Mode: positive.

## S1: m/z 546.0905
57.0337 27 C3H5O+
69.0335 16 C4H5O+
73.0284 62 C3H5O2+
76.9787 14 C2H2ClO+
85.0283 89 C4H5O2+
97.0284 25 C5H5O2+
115.0389 25 C5H7O3+
133.0495 29 C5H9O4+
145.0051 31 C6H6ClO2+
163.0155 15 C6H8ClO3+
180.9816 100 C6H7Cl2O2+
181.0258 25 C6H10ClO4+
198.9922 81 C6H9Cl2O3+
313.0236 19
-> C17H31Cl3NO12+; most likely C17H27Cl3O12 as [M+NH4]+. No structure assigned. Likely class: Organooxygen compounds. RT 227 s.
Structure candidates for C17H27Cl3O12 [M+NH4]+, most likely first: OC1COC(OCC2OC(OC3(CCl)OC(CCl)C(O)C3O)C(O)C(O)C2Cl)C(O)C1O (in silico), p=0.12 | other, p=0.88

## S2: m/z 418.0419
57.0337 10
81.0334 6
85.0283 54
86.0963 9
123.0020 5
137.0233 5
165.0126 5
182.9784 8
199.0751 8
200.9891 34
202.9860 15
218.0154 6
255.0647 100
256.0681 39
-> Small ions: 86.0963 C5H12N+, 85.0283 C4H5O2+, 81.0334 C5H5O+, 57.0337 C3H5O+. RT 229 s.

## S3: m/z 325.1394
57.0337 4 C3H5O+
69.0335 16 C4H5O+
71.0492 7 C4H7O+
81.0334 18 C5H5O+
99.0439 7 C5H7O2+
118.0652 5 C8H8N+
145.0760 6 C9H9N2+
147.0916 9 C9H11N2+
173.0710 13 C10H9N2O+
175.0865 7 C10H11N2O+
191.0814 100 C10H11N2O2+ from *n1c(=O)c(=O)[nH]c2cc(C)c(C)cc21
307.1289 32 C15H19N2O5+
325.1391 35 C15H21N2O6+ (precursor)
-> Likely Quinoxalinedione + 2Methyl +, Cc1cc2[nH]c(=O)c(=O)n(CC(O)C(O)C(O)CO)c2cc1C (C15H20N2O6, [M+H]+). Likely class: Diazanaphthalenes. RT 226 s.
Structure candidates for C15H20N2O6 [M+H]+, most likely first: Quinoxalinedione + 2Methyl +, Cc1cc2[nH]c(=O)c(=O)n(CC(O)C(O)C(O)CO)c2cc1C, p=0.83 | other, p=0.17

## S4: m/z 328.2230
70.0651 100 C4H8N+
72.0808 15 C4H10N+
86.0963 10 C5H12N+
169.1335 4 C9H17N2O+
183.1492 7 C10H19N2O+
197.1283 7 C10H17N2O2+
211.1442 4 C11H19N2O2+
215.1389 5 C10H19N2O3+
229.1544 38 C11H21N2O3+
328.2224 15 C16H30N3O4+ (precursor)
-> [M+H]+ of C16H29N3O4; a weak lead is Diprotin B, CC(C)CC(NC(=O)C1CCCN1C(=O)C(N)C(C)C)C(=O)O or something close to it. Likely class: Carboxylic acids and derivatives. RT 223 s.
Structure candidates for C16H29N3O4 [M+H]+, most likely first: Diprotin B, CC(C)CC(NC(=O)C1CCCN1C(=O)C(N)C(C)C)C(=O)O, p=0.30 | CCC(C)C(NC(=O)C1CCCN1C(=O)C(N)C(C)C)C(=O)O, p=0.11 | other, p=0.59

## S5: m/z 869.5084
70.0651 100 C4H8N+
72.0808 11 C4H10N+
84.0807 26 C5H10N+
86.0964 35 C5H12N+
129.1020 14 C6H13N2O+
130.0864 7 C6H12NO2+
147.1129 5 C6H15N2O2+
199.1077 21 C9H15N2O3+
204.1343 13 C8H18N3O3+
227.1023 32 C10H15N2O4+
318.1761 7 C12H24N5O5+
340.1847 5
657.3570 17
869.5090 42 C39H69N10O12+ (precursor)
-> C39H69N10O12+; most likely C39H68N10O12 as [M+H]+. No structure assigned. RT 222 s.

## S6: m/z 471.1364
70.0651 29 C4H8N+
72.0808 8 C4H10N+
84.0807 10 C5H10N+
86.0964 8 C5H12N+
106.0651 100 C7H8N+
110.0713 14 C5H8N3+
114.0372 13 C5H8NS+
118.0651 14 C8H8N+
146.0599 13 C9H8NO+
160.0427 22 C6H10NO2S+
173.0708 8 C10H9N2O+
191.0814 23 C10H11N2O2+
312.1006 26 C13H18N3O4S+
333.0896 11
-> C19H27N4O6S2+; most likely C19H26N4O6S2 as [M+H]+. No structure assigned. RT 226 s.
Structure candidates for C19H26N4O6S2 [M+H]+, most likely first: CC1(C)SC(C(NC(=O)C(N)c2ccccc2)C(=O)NC(CS)C(=O)O)NC1C(=O)O (in silico), p=0.19 | other, p=0.81

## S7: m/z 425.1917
70.0651 60 C4H8N+
72.0807 19 C4H10N+
86.0963 8 C5H12N+
99.0440 6 C5H7O2+
110.0712 13
116.0705 14 C5H10NO2+
120.0808 6 C8H10N+
147.0916 61 C9H11N2+
213.1232 51 C10H17N2O3+
281.1491 7 C14H21N2O4+
363.1911 8 C19H27N2O5+
365.1705 13 C18H25N2O6+
389.1698 9 C20H25N2O6+
425.1908 100 C20H29N2O8+ (precursor)
-> Tentative composition C20H29N2O8+. RT 225 s.

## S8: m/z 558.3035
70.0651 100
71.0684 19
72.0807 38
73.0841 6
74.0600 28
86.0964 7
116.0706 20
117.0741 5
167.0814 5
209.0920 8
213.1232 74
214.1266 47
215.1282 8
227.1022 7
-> Small ions: 167.0814 C8H11N2O2+, 116.0706 C5H10NO2+, 86.0964 C5H12N+, 74.0600 C3H8NO+, 72.0807 C4H10N+, 70.0651 C4H8N+. Often a marker: 70.0651 (proline immonium); isomers are possible. RT 226 s.

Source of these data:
Organism: Mus musculus
Mass spectrometer: Q Exactive
Study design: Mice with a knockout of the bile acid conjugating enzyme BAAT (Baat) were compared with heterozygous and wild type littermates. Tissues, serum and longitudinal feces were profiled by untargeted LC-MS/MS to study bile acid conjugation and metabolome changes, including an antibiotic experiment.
Extract: 70% methanol
Material: cecum
Title: BAAT knockout mouse metabolome
